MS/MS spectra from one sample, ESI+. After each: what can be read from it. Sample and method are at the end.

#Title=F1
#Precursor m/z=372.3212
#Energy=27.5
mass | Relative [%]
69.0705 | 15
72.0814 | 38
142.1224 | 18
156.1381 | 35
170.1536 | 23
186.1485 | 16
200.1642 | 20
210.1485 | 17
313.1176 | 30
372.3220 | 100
Low-mass fragments fit 156.1381 C9H18NO+, 142.1224 C8H16NO+.

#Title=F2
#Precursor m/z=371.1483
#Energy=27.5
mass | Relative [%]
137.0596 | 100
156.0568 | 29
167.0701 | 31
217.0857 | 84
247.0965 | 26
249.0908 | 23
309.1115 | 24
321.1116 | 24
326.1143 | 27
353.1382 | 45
Assigned ions: 217.0857 C13H13O3+, 137.0596 C8H9O2+. [M+H-H2O]+ of C21H24O7; best candidate, uncertain: Medioresil, COc1cc(C2OCC3C(c4cc(OC)c(O)c(OC)c4)OCC23)ccc1O.
Possible structures for C21H24O7 [M+H-H2O]+ (probability): Medioresil, COc1cc(C2OCC3C(c4cc(OC)c(O)c(OC)c4)OCC23)ccc1O, p=0.52; other, p=0.48

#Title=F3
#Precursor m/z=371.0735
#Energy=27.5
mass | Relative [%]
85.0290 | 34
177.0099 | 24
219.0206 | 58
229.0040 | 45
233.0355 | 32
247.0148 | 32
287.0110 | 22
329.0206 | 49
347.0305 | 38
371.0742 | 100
Low-mass fragments fit 85.0290 C4H5O2+.

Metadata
Source given for the study: Bombax ceiba
Instrument: Q Exactive
Data set: Reference metabolome of Bombax ceiba, several tissues, redundant spectra removed
